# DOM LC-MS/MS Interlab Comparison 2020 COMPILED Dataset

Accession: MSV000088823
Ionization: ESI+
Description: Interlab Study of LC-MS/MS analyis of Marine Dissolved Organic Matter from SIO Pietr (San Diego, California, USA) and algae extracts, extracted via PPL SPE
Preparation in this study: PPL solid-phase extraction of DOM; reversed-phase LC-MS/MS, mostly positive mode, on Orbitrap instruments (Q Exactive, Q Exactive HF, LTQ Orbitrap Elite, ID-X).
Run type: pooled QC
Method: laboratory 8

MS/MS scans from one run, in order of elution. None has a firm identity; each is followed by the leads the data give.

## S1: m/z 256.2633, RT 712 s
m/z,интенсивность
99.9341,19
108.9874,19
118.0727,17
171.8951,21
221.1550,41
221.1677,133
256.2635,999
Best ion formula, uncertain: C16H34NO+.

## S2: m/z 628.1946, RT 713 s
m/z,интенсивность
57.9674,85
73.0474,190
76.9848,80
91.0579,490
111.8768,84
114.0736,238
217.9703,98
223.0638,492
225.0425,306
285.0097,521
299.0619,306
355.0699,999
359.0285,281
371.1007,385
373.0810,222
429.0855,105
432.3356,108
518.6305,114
Likely siloxane background ion.

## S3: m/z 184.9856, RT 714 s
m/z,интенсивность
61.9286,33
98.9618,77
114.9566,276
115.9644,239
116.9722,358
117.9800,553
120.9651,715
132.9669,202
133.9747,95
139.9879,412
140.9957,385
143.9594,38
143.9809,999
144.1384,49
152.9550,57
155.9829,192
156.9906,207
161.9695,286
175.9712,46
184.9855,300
Likely inorganic or metal-containing ion. A better scan would help confirm this.

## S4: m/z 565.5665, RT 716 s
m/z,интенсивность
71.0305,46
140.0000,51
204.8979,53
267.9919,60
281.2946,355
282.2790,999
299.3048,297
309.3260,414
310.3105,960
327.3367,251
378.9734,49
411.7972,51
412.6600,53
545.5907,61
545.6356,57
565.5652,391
[M+H]+ of C36H72N2O2; probably N-[2-(hexadecanoylamino)ethyl]octadecanamide, CCCCCCCCCCCCCCCCCC(=O)NCCNC(=O)CCCCCCCCCCCCCCC or a near isomer. Likely class: Fatty Acyls.
Chance of each structure for C36H72N2O2 [M+H]+: 72% N-[2-(hexadecanoylamino)ethyl]octadecanamide, CCCCCCCCCCCCCCCCCC(=O)NCCNC(=O)CCCCCCCCCCCCCCC; 28% something else
Peaks: 565.5652 precursor; 310.3105 C20H40NO+; 282.2790 C18H36NO+

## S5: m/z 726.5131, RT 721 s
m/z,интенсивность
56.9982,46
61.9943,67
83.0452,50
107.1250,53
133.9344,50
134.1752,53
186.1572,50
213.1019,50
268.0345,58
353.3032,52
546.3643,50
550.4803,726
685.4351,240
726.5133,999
Ion C38H73NNaO10+, likely [M+Na]+ of C38H73NO10; structure open. Likely class: Sphingolipids. A better scan would help confirm this.
Chance of each structure for C38H73NO10 [M+Na]+: 28% Alpha-Galactouronosylceramide II, CCCCCCCCCCCCCCCC(O)C(COC1OC(C(=O)O)C(O)C(O)C1O)NC(=O)C(O)CCCCCCCCCCCC; 5% CCCCCCCCCCCCCCC(O)C(O)C(COC1OC(C(=O)O)C(O)C(O)C1O)NC(=O)CCCCCCCCCCCCC (in silico); 67% something else
Peaks: 726.5133 precursor; 550.4803 C32H65NNaO4+; 353.3032 C20H42NaO3+; 56.9982 C2HO2+

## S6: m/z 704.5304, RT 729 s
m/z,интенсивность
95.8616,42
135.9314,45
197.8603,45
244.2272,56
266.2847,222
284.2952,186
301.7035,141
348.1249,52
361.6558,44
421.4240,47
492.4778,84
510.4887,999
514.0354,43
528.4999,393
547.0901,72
Tentatively Alpha-Galactouronosylceramide II, CCCCCCCCCCCCCCCC(O)C(COC1OC(C(=O)O)C(O)C(O)C1O)NC(=O)C(O)CCCCCCCCCCCC or a related isomer (C38H73NO10, [M+H]+). Likely class: Sphingolipids.
Chance of each structure for C38H73NO10 [M+H]+: 40% Alpha-Galactouronosylceramide II, CCCCCCCCCCCCCCCC(O)C(COC1OC(C(=O)O)C(O)C(O)C1O)NC(=O)C(O)CCCCCCCCCCCC; 60% something else
Peaks: 528.4999 C32H66NO4+; 510.4887 C32H64NO3+; 492.4778 C32H62NO2+; 284.2952 C18H38NO+; 266.2847 C18H36N+; 244.2272 C14H30NO2+

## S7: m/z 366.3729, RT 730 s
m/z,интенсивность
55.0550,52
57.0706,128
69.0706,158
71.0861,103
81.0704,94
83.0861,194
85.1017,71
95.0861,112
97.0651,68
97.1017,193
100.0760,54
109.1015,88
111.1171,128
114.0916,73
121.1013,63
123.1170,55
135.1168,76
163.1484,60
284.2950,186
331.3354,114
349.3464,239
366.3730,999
Tentatively the lipid FA 24:1 amide (C24H47NO, [M+H]+).
Peaks: 366.3730 precursor; 349.3464 C24H45O+ (loss of NH3); 284.2950 C18H38NO+ (loss of C6H10); 163.1484 C12H19+; 135.1168 C10H15+; 123.1170 C9H15+; 121.1013 C9H13+; 114.0916 C6H12NO+; 111.1171 C8H15+; 109.1015 C8H13+; 100.0760 C5H10NO+; 97.1017 C7H13+; 97.0651 C6H9O+; 95.0861 C7H11+; 85.1017 C6H13+; 83.0861 C6H11+; 81.0704 C6H9+; 71.0861 C5H11+; 69.0706 C5H9+; 57.0706 C4H9+; 55.0550 C4H7+

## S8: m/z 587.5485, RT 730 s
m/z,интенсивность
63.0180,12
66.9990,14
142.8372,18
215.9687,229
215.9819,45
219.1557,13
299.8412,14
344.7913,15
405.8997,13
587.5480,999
Ion formula C36H72N2NaO2+; adduct and structure open. This ion alone may not settle the call.

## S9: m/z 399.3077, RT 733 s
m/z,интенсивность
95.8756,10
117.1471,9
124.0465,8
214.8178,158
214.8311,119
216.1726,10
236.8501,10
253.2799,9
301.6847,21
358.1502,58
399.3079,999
Ion formula C21H44NaO5+; adduct and structure open. This ion alone may not settle the call.

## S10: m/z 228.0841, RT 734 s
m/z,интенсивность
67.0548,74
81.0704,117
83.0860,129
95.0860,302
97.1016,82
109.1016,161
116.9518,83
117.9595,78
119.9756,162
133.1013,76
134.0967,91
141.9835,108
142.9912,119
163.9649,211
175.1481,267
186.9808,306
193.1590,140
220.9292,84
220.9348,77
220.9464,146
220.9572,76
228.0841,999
Unknown.

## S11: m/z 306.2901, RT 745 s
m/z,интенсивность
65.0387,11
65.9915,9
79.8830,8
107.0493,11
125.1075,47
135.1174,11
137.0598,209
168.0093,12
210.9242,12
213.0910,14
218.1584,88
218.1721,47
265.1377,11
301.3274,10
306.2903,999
No confident match or formula.

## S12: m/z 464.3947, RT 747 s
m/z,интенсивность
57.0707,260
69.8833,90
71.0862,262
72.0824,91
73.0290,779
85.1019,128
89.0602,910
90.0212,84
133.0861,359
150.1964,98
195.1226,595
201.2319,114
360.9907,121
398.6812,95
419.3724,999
Best ion formula, uncertain: C25H54NO6+.
Peaks: 195.1226 C8H19O5+; 85.1019 C6H13+; 73.0290 C3H5O2+; 71.0862 C5H11+; 57.0707 C4H9+

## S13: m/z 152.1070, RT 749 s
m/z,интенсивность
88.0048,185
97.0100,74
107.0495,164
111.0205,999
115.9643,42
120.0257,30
Best ion formula, uncertain: C9H14NO+. Some main peaks are unassigned, so the spectrum may be mixed.

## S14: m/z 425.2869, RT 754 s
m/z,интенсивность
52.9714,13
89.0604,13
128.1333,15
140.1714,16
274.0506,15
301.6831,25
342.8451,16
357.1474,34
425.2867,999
Best ion formula, uncertain: C22H42NaO6+. This ion alone may not settle the call.

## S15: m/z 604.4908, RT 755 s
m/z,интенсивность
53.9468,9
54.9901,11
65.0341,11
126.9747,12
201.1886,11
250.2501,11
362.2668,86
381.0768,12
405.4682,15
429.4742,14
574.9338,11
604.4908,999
Best ion formula, uncertain: C35H67NNaO5+. This ion alone may not settle the call.

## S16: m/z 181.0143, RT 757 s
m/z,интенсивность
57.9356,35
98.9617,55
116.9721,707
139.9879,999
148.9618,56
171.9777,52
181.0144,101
Likely inorganic or metal-containing ion.

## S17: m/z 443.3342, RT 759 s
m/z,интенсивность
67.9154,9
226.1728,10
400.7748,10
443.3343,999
Ion formula C23H48NaO6+; adduct and structure open. This ion alone may not settle the call.

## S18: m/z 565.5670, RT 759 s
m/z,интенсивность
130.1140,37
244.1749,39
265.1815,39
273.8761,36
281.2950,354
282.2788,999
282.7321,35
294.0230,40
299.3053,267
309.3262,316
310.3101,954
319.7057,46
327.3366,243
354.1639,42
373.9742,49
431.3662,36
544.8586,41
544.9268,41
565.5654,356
Ion formula C36H73N2O2+; adduct and structure open.

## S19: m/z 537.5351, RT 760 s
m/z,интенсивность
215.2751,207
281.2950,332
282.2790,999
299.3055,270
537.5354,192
[M+H]+ of C34H68N2O2; probably N-[2-(hexadecanoylamino)ethyl]hexadecanamide, CCCCCCCCCCCCCCCC(=O)NCCNC(=O)CCCCCCCCCCCCCCC or a near isomer. Likely class: Fatty Acyls.
Chance of each structure for C34H68N2O2 [M+H]+: 72% N-[2-(hexadecanoylamino)ethyl]hexadecanamide, CCCCCCCCCCCCCCCC(=O)NCCNC(=O)CCCCCCCCCCCCCCC; 4% 2-hexyl-N-[2-(2-hexyldecanoylamino)ethyl]decanamide, CCCCCCCCC(CCCCCC)C(=O)NCCNC(=O)C(CCCCCC)CCCCCCCC; 24% something else
Peaks: 537.5354 precursor; 299.3055 C18H39N2O+; 282.2790 C18H36NO+; 281.2950 C18H37N2+

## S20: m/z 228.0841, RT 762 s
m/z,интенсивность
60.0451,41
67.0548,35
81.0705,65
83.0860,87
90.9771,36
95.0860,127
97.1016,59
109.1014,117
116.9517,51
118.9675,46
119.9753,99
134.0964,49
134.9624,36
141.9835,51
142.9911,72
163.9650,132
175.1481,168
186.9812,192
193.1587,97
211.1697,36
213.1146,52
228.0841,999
No confident match or formula.

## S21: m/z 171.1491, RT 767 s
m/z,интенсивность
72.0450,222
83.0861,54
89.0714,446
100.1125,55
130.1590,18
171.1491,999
Ion C9H19N2O+, likely [M+H]+ of C9H18N2O; structure open.
Chance of each structure for C9H18N2O [M+H]+: 28% 3-Cyclohexyl-1,1-dimethylurea, CN(C)C(=O)NC1CCCCC1; 72% something else
Peaks: 171.1491 precursor; 100.1125 C6H14N+ (loss of C3H5NO); 89.0714 C3H9N2O+ (loss of C6H10); 83.0861 C6H11+ (loss of C3H8N2O); 72.0450 C3H6NO+ (loss of C6H13N)

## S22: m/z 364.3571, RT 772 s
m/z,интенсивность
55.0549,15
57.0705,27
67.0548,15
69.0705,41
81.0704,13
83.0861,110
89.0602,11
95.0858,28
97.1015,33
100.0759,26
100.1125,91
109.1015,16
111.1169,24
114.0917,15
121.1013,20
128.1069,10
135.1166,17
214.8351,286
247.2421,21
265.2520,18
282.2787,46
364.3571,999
Best ion formula, uncertain: C24H46NO+.
